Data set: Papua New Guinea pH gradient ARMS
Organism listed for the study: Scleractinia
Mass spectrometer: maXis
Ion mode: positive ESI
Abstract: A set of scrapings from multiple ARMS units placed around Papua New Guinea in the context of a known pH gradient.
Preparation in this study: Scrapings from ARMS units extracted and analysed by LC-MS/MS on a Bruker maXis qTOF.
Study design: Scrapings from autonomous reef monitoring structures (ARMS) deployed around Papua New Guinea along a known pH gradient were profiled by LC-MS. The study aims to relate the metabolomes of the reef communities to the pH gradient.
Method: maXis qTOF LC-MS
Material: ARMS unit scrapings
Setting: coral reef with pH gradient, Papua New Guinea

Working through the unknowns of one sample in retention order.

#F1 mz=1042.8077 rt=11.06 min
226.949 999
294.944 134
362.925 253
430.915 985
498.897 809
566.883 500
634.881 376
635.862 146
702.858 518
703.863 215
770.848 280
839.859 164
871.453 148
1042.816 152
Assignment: Likely salt cluster ion: C15H11O26F6Na14+.

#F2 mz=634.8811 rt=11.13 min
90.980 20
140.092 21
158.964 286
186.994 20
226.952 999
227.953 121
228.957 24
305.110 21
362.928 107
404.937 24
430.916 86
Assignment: Likely inorganic or metal-containing ion.

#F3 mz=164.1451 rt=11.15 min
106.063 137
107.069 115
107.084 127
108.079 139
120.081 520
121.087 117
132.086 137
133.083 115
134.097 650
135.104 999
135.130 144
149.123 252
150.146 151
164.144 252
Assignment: Ion C11H18N+, likely [M+H]+ of C11H17N; structure open. This scan alone may not settle the call.
Peaks: 164.144: C11H18N+ (precursor); 134.097: C9H12N+ (C2H6 lost); 120.081: C8H10N+ (C3H8 lost); 108.079: C7H10N+ (C4H8 lost); 107.084: C8H11+ (C3H7N lost)

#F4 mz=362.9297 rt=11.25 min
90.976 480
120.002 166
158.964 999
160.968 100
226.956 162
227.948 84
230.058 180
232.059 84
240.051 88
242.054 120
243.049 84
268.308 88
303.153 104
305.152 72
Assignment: Likely inorganic or metal-containing ion.

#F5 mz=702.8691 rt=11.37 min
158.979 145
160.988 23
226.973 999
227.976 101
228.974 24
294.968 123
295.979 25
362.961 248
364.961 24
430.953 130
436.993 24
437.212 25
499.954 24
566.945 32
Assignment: Likely salt cluster ion: C10H6O16F6Na9+. This scan alone may not settle the call.

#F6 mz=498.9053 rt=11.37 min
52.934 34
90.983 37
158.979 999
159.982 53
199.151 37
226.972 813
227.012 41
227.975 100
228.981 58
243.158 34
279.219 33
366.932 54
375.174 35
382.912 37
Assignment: Likely inorganic or metal-containing ion.

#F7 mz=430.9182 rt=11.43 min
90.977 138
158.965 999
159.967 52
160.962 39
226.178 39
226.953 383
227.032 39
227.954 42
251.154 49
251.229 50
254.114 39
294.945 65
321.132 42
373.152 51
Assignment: Likely inorganic or metal-containing ion.

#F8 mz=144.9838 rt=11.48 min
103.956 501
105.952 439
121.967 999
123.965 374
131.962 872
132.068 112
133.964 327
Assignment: Likely inorganic or metal-containing ion.

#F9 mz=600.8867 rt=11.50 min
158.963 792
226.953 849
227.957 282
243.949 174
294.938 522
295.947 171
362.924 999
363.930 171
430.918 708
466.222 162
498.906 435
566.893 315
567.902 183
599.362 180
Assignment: Likely inorganic or metal-containing ion. This scan alone may not settle the call.

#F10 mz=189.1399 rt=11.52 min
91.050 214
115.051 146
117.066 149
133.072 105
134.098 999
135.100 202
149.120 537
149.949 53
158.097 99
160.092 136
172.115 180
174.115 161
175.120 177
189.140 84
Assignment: Best ion formula, uncertain: C12H17N2+. This scan alone may not settle the call. Some main peaks are unassigned, so the spectrum may be mixed.

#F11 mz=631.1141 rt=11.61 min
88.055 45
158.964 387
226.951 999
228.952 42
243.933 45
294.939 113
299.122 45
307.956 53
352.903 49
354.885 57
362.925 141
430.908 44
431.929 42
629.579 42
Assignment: Likely inorganic or metal-containing ion. This scan alone may not settle the call.

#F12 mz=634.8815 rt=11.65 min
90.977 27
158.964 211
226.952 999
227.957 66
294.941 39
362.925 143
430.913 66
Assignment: Likely inorganic or metal-containing ion.

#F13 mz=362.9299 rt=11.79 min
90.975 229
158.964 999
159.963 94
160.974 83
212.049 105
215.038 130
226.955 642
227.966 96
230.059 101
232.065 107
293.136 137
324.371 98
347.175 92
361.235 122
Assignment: Likely inorganic or metal-containing ion. This scan alone may not settle the call.

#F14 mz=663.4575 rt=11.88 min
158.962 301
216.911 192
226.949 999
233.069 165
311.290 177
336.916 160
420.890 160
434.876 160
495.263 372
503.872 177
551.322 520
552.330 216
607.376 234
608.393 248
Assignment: The ion is C42H64O4P+. This scan alone may not settle the call. Some main peaks are unassigned, so the spectrum may be mixed.

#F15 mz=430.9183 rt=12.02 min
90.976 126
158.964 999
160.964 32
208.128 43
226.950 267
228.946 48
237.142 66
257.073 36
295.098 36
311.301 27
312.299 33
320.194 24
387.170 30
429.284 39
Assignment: Likely inorganic or metal-containing ion.

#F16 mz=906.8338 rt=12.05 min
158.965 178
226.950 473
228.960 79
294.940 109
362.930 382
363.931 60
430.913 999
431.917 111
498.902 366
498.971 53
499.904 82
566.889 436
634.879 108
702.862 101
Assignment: Likely salt cluster ion: C13H13O26Na14+.

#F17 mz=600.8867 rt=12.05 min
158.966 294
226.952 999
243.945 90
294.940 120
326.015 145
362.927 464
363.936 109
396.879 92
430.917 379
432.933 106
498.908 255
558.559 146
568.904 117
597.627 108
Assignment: Likely inorganic or metal-containing ion. This scan alone may not settle the call.

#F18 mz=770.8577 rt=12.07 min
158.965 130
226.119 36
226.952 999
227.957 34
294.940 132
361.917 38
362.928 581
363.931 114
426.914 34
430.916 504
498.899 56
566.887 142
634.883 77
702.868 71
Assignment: Likely salt cluster ion: C11H7O18F6Na10+.

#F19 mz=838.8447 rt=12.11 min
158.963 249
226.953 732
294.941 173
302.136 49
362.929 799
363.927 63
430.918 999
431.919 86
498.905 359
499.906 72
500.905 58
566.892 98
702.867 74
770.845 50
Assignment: Likely salt cluster ion: C12H12O24Na13+.

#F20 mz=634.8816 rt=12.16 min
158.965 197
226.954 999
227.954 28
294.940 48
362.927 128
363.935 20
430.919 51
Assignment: Likely inorganic or metal-containing ion.

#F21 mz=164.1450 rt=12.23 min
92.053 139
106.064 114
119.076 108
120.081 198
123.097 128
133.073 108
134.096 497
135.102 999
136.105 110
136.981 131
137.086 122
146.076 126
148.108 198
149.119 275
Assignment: Ion C11H18N+, likely [M+H]+ of C11H17N; structure open. Likely class: Pyridines and derivatives. This scan alone may not settle the call.
Peaks: 134.096: C9H12N+ (C2H6 lost); 120.081: C8H10N+ (C3H8 lost); 106.064: C7H8N+ (C4H10 lost)

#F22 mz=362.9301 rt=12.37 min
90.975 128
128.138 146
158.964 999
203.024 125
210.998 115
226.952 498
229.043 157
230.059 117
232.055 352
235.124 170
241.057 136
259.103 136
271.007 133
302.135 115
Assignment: Likely inorganic or metal-containing ion. This scan alone may not settle the call.

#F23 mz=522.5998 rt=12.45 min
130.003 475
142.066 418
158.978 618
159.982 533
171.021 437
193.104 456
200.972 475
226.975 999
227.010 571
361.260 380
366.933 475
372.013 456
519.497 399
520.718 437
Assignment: Best ion formula, uncertain: C36H76N+. This scan alone may not settle the call.

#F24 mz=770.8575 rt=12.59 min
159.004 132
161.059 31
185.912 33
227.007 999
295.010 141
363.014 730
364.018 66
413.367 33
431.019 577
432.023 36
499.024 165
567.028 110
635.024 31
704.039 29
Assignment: Likely salt cluster ion: C11H7O18F6Na10+. This scan alone may not settle the call.

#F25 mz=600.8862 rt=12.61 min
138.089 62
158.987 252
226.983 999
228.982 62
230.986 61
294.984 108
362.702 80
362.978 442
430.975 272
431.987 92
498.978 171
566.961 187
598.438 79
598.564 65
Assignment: Likely inorganic or metal-containing ion. This scan alone may not settle the call.

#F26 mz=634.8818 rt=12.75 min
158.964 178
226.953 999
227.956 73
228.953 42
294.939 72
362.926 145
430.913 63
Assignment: Likely inorganic or metal-containing ion.

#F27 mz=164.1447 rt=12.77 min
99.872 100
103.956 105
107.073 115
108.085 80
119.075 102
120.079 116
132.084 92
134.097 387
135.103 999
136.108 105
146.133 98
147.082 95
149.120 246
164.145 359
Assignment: Ion C11H18N+, likely [M+H]+ of C11H17N; structure open.
Structure candidates for C11H17N [M+H]+, most likely first: N,N-diethyl-3-methylaniline, CCN(CC)c1cccc(C)c1 (11%); 2-butan-2-yl-4,5-dimethylpyridine, CCC(C)c1cc(C)c(C)cn1 (3%); other (86%)
Peaks: 164.145: C11H18N+ (precursor); 134.097: C9H12N+ (C2H6 lost); 120.079: C8H10N+ (C3H8 lost)

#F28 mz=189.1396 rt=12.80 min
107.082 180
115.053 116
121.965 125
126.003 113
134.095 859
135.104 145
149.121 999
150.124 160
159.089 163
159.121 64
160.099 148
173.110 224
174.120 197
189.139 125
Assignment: Best ion formula, uncertain: C12H17N2+. This scan alone may not settle the call.
Peaks: 189.139: C12H17N2+ (precursor); 134.095: C9H12N+ (C3H5N lost); 115.053: C9H7+ (C3H10N2 lost)

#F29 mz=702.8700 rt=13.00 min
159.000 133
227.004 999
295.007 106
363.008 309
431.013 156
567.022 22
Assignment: Likely salt cluster ion: C10H6O16F6Na9+. This scan alone may not settle the call.
